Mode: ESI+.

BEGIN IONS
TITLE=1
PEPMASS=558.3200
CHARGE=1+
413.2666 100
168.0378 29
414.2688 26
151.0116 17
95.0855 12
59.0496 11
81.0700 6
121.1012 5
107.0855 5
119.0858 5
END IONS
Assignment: Fragments with one fitting formula: 95.0855 C7H11+, 81.0700 C6H9+, 59.0496 C3H7O+. RT = 285 s

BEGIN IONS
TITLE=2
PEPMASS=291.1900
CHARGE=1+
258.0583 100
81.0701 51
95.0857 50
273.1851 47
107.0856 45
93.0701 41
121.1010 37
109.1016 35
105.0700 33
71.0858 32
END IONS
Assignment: Fragments with one fitting formula: 121.1010 C9H13+, 107.0856 C8H11+, 95.0857 C7H11+, 93.0701 C7H9+, 81.0701 C6H9+. RT = 297 s

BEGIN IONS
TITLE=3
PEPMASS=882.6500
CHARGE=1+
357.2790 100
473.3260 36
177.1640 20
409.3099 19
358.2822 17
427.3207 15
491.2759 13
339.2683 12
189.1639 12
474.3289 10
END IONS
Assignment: Best ion formula, uncertain: C53H88NO9+. Confidence 0.54. RT = 298 s

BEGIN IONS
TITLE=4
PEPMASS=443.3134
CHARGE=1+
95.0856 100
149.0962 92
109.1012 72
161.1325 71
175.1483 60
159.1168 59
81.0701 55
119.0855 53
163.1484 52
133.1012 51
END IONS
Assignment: Likely formula C28H42O4 ([M+H]+, ion C28H43O4+). Confidence 0.88. RT = 300 s

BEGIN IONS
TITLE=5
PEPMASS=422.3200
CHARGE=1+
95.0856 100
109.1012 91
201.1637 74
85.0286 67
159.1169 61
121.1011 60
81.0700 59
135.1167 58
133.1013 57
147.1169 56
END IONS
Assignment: Fragments with one fitting formula: 159.1169 C12H15+, 121.1011 C9H13+, 109.1012 C8H13+, 95.0856 C7H11+, 85.0286 C4H5O2+. RT = 306 s

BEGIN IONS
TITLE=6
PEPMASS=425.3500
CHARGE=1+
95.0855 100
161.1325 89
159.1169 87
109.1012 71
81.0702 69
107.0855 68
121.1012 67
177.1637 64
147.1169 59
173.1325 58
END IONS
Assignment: Fragments with one fitting formula: 161.1325 C12H17+, 159.1169 C12H15+, 109.1012 C8H13+, 95.0855 C7H11+, 81.0702 C6H9+. Candidate ion formulas, none certain: C28H45N2O+ 0.15. RT = 307 s

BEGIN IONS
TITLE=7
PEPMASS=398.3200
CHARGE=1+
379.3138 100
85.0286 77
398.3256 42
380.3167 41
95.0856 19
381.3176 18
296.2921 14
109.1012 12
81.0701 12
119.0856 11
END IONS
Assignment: Fragments with one fitting formula: 119.0856 C9H11+, 109.1012 C8H13+, 95.0856 C7H11+, 85.0286 C4H5O2+, 81.0701 C6H9+. RT = 310 s

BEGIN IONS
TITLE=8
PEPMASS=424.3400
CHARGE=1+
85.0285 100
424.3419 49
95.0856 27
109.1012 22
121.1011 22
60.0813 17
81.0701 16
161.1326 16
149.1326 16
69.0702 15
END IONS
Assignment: Best ion formula, uncertain: C25H46NO4+. Confidence 0.90. RT = 312 s

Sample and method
Sample origin: Mus musculus
Instrument: Q Exactive
Preparation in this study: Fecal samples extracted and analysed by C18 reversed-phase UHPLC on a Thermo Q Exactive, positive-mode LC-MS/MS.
Material: feces
Method: C18 RP UHPLC, Q Exactive, positive mode
Latitude and longitude as deposited: 42.06 N, 87.67 W
Medium: regular chow diet
Treatment: control (no sleep disruption)
Time: day 2 of sleep disruption
Strain: C57BL/6N
Study: ONR MouseStudy
